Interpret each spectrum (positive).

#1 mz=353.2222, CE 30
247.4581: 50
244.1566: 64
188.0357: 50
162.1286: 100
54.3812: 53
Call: Ion formula C22H29N2O2+; adduct and structure open. A better scan would help confirm this. The spectrum may be mixed. Elutes at 1.0 min.

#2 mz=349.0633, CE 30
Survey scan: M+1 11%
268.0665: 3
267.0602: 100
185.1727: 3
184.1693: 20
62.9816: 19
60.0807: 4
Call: Formula candidates: C13H14N2NaO8+ 0.08. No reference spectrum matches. Elutes at 0.8 min.

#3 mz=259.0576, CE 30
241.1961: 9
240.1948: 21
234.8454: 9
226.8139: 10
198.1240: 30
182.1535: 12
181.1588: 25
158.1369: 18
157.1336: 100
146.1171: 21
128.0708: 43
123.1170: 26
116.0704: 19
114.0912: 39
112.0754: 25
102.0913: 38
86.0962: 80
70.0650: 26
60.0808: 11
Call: Low-mass fragments fit 116.0704 C5H10NO2+, 114.0912 C6H12NO+, 112.0754 C6H10NO+, 102.0913 C5H12NO+, 70.0650 C4H8N+, 60.0808 C3H10N+. No confident formula. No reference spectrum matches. Elutes at 0.8 min.

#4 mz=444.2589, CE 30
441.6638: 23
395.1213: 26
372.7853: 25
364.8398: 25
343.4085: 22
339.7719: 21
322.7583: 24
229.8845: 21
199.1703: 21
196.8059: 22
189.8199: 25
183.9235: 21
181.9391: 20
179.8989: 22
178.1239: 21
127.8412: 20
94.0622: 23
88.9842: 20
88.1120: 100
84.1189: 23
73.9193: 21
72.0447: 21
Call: Low-mass fragments fit 88.1120 C5H14N+, 72.0447 C3H6NO+. No confident formula. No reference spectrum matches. The spectrum may be mixed. Elutes at 0.1 min.

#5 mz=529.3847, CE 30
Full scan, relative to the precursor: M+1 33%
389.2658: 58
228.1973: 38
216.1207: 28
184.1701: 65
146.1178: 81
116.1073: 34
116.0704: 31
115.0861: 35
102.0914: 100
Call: Ion formula C28H53N2O7+; adduct and structure open. A better scan would help confirm this. (p = 0.95). Elutes at 0.8 min.
Fragment ions: m/z 184.1701 C11H22NO+; m/z 146.1178 C7H16NO2+; m/z 116.1073 C6H14NO+; m/z 116.0704 C5H10NO2+; m/z 115.0861 C5H11N2O+; m/z 102.0914 C5H12NO+

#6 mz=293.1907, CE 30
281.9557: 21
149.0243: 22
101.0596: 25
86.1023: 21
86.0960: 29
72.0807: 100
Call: Low-mass fragments fit 101.0596 C5H9O2+, 86.0960 C5H12N+, 72.0807 C4H10N+. No confident formula. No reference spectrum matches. Elutes at 0.8 min.

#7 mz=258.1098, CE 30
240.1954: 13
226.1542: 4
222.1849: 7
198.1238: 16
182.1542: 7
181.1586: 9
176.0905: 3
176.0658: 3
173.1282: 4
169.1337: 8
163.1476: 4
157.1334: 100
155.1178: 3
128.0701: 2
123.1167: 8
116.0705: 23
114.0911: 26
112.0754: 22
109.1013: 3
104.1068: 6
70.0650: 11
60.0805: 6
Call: Low-mass fragments fit 169.1337 C9H17N2O+, 123.1167 C9H15+, 116.0705 C5H10NO2+, 114.0911 C6H12NO+, 112.0754 C6H10NO+, 104.1068 C5H14NO+, 70.0650 C4H8N+, 60.0805 C3H10N+. No confident formula. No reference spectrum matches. The spectrum may be mixed. Elutes at 0.8 min.

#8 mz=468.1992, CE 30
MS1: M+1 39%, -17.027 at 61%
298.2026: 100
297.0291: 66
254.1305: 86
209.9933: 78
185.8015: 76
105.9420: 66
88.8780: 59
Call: Ion formula C21H35KNO8+; adduct and structure open. This ion alone may not settle the call. Much of the strong signal is not assigned to this ion. Elutes at 0.8 min.

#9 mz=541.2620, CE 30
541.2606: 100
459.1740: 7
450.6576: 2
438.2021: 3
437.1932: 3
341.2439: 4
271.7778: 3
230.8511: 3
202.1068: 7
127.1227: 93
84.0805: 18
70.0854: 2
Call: Low-mass fragments fit 127.1227 C7H15N2+, 84.0805 C5H10N+. No confident formula. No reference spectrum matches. The spectrum may be mixed. Elutes at 0.7 min.

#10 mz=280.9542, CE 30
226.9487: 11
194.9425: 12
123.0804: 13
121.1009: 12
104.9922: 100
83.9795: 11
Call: No confident formula. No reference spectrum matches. The spectrum may be mixed. Elutes at 0.3 min.

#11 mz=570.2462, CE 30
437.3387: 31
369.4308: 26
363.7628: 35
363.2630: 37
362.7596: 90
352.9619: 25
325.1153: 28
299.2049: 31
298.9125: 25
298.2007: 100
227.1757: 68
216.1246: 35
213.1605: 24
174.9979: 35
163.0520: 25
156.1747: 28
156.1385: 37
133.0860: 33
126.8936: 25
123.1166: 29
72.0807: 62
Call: Low-mass fragments fit 156.1747 C10H22N+, 133.0860 C6H13O3+, 123.1166 C9H15+, 72.0807 C4H10N+. No confident formula. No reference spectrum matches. Elutes at 0.8 min.

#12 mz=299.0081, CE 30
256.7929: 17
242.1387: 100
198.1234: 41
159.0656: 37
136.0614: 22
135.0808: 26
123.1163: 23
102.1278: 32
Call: No confident formula. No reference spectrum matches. Elutes at 0.8 min.

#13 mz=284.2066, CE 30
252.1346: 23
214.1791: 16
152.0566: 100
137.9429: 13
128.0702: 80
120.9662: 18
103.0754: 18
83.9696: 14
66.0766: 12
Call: Ion formula C12H30NO6+; adduct and structure open. A better scan would help confirm this. The spectrum may be mixed. Elutes at 0.7 min.

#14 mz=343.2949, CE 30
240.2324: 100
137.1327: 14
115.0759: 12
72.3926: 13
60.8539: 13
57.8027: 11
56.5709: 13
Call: Best ion formula, uncertain: C19H39N2O3+. Class: Carboxylic acids and derivatives. (p = 0.89). Elutes at 1.3 min.
Fragment ions: m/z 240.2324 C15H30NO+; m/z 137.1327 C10H17+; m/z 115.0759 C6H11O2+

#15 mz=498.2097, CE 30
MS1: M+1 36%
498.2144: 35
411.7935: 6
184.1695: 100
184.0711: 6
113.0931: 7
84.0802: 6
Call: Low-mass fragments fit 84.0802 C5H10N+. No confident formula. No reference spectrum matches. Elutes at 0.8 min.

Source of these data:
Source: Caenorhabditis elegans
Acquired on: Thermo Orbitrap ID-X Tribrid
Time: day 1 adult
Method: positive mode lipidomics, C18
Genotype: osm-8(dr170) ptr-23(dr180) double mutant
Medium: NGM plates with OP50, 51 mM NaCl
Material: whole worms (day 1 adults)
Run details: sample source: C.Elegans tissue
Title: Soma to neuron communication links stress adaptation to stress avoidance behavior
